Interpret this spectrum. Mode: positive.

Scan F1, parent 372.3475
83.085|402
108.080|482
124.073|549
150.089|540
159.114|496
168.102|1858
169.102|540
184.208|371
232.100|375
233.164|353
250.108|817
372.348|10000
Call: Low-mass fragments fit 108.080 C7H10N+, 83.085 C6H11+. No confident formula. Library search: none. RT 4.4 min.

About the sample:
Organism: Homo sapiens
Acquired on: maXis
Study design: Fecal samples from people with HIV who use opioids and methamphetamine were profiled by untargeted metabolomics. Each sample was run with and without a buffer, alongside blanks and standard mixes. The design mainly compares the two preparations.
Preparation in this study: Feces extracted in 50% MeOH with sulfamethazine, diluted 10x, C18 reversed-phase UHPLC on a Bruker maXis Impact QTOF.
Material: feces
Treatment: no buffer
Extract: 50% methanol
Method: C18 RP-UHPLC, Bruker maXis Impact
Clinical group: HIV infection with opioid and methamphetamine addiction
Data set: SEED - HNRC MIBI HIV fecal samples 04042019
